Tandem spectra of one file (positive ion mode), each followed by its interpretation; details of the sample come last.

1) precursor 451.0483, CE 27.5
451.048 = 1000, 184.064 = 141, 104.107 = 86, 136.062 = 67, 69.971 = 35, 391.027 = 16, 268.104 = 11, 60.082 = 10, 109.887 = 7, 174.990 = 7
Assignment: Mass differences fit C2H4O2 to 391.027. Small ions: 136.062 C5H6N5+, 104.107 C5H14NO+. Possible markers: 136.062 (protonated adenine), 104.107 (choline). No formula scored well. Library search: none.

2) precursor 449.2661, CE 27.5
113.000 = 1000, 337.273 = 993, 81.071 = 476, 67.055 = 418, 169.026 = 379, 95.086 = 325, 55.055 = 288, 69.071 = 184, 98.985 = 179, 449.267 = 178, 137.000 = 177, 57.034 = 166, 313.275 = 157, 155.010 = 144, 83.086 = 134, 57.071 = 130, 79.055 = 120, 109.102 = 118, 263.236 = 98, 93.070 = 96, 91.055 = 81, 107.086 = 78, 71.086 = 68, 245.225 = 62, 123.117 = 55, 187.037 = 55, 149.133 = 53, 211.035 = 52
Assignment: [M+H]+ of C22H41O7P; a weak lead is CCCCCC=CCC=CCCCCCCCC(=O)OCC(O)COP(=O)(O)OC or something close to it.
Ranked candidates for C22H41O7P [M+H]+: CCCCCC=CCC=CCCCCCCCC(=O)OCC(O)COP(=O)(O)OC, p=0.51; CCCCCC=CCC=CCCCCCCCC(=O)OC(CO)COP(=O)(O)OC (in silico), p=0.04; not listed, p=0.45
Assigned peaks: m/z 55.055 C4H7+; m/z 57.034 C3H5O+; m/z 57.071 C4H9+; m/z 67.055 C5H7+; m/z 69.071 C5H9+; m/z 71.086 C5H11+; m/z 79.055 C6H7+; m/z 81.071 C6H9+; m/z 83.086 C6H11+; m/z 91.055 C7H7+; m/z 93.070 C7H9+; m/z 95.086 C7H11+; m/z 98.985 H4O4P+; m/z 107.086 C8H11+; m/z 109.102 C8H13+; m/z 113.000 CH6O4P+; m/z 123.117 C9H15+; m/z 137.000 C3H6O4P+; m/z 149.133 C11H17+; m/z 155.010 C3H8O5P+; m/z 169.026 C4H10O5P+; m/z 187.037 C4H12O6P+; m/z 313.275 C19H37O3+; m/z 337.273 C21H37O3+; m/z 449.267 C22H42O7P+ precursor

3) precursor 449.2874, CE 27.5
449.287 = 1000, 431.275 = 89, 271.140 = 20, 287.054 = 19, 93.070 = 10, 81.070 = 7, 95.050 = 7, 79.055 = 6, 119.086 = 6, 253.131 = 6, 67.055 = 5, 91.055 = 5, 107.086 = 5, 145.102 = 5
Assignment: Small ions: 145.102 C11H13+, 119.086 C9H11+, 107.086 C8H11+, 95.050 C6H7O+, 93.070 C7H9+, 91.055 C7H7+, 81.070 C6H9+, 79.055 C6H7+, 67.055 C5H7+. No formula scored well. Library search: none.

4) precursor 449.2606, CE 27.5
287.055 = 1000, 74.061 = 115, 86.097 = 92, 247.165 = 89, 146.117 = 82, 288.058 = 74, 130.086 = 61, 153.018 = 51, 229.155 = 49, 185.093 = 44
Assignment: Small ions: 146.117 C7H16NO2+, 130.086 C6H12NO2+, 86.097 C5H12N+. No formula scored well. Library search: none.

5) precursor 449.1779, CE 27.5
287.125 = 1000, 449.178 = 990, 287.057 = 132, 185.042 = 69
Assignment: Ion C21H30NaO9+, likely [M+Na]+ of C21H30O9; structure open.
Assigned peaks: m/z 185.042 C6H10NaO5+; m/z 287.125 C15H20NaO4+; m/z 449.178 C21H30NaO9+ precursor

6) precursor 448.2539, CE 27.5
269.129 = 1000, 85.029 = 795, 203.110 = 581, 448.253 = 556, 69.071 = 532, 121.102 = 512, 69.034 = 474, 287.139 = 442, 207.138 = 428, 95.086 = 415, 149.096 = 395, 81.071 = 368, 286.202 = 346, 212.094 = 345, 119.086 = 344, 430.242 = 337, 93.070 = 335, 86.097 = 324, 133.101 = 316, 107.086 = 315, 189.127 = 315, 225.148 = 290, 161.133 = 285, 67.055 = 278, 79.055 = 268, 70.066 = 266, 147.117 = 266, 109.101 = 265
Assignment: Best ion formula, uncertain: C21H38NO9+. This spectrum alone may not be enough to confirm it.
Assigned peaks: m/z 67.055 C5H7+; m/z 69.034 C4H5O+; m/z 69.071 C5H9+; m/z 79.055 C6H7+; m/z 81.071 C6H9+; m/z 85.029 C4H5O2+; m/z 93.070 C7H9+; m/z 95.086 C7H11+; m/z 107.086 C8H11+; m/z 109.101 C8H13+; m/z 119.086 C9H11+; m/z 121.102 C9H13+; m/z 133.101 C10H13+; m/z 147.117 C11H15+; m/z 149.096 C10H13O+; m/z 161.133 C12H17+; m/z 189.127 C13H17O+; m/z 207.138 C13H19O2+; m/z 225.148 C13H21O3+; m/z 286.202 C15H28NO4+; m/z 448.253 C21H38NO9+ precursor

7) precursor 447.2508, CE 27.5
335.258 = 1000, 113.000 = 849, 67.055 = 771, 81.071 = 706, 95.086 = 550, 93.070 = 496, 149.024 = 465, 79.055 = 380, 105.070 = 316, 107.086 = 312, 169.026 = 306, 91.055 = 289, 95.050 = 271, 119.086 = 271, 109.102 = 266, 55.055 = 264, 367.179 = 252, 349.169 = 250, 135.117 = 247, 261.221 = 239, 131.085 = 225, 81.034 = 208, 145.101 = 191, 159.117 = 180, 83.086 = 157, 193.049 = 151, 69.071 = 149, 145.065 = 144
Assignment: Best ion formula, uncertain: C22H40O7P+.
Ranked candidates for C22H39O7P [M+H]+: CCC=CCC=CCC=CCCCCCCCC(=O)OCC(O)COP(=O)(O)OC (in silico), p=0.17; not listed, p=0.83
Assigned peaks: m/z 55.055 C4H7+; m/z 67.055 C5H7+; m/z 69.071 C5H9+; m/z 79.055 C6H7+; m/z 81.034 C5H5O+; m/z 81.071 C6H9+; m/z 83.086 C6H11+; m/z 91.055 C7H7+; m/z 93.070 C7H9+; m/z 95.050 C6H7O+; m/z 95.086 C7H11+; m/z 105.070 C8H9+; m/z 107.086 C8H11+; m/z 109.102 C8H13+; m/z 113.000 CH6O4P+; m/z 119.086 C9H11+; m/z 131.085 C10H11+; m/z 135.117 C10H15+; m/z 145.065 C10H9O+; m/z 145.101 C11H13+; m/z 149.024 C8H5O3+; m/z 159.117 C12H15+; m/z 169.026 C4H10O5P+; m/z 193.049 C10H9O4+; m/z 335.258 C21H35O3+

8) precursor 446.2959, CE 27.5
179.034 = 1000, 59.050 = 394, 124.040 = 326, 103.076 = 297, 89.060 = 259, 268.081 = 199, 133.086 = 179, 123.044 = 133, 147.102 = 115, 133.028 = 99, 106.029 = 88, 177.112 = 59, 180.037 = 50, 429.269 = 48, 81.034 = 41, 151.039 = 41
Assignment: Best ion formula, uncertain: C19H44NO10+. Likely class: Organooxygen compounds.
Assigned peaks: m/z 59.050 C3H7O+; m/z 81.034 C5H5O+; m/z 89.060 C4H9O2+; m/z 103.076 C5H11O2+; m/z 123.044 C7H7O2+; m/z 133.028 C8H5O2+; m/z 133.086 C6H13O3+; m/z 147.102 C7H15O3+; m/z 151.039 C8H7O3+; m/z 177.112 C8H17O4+; m/z 179.034 C9H7O4+; m/z 429.269 C19H41O10+ loss of NH3

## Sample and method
Source given for the study: Taraxacum mongolicum
Acquired on: Q Exactive
Data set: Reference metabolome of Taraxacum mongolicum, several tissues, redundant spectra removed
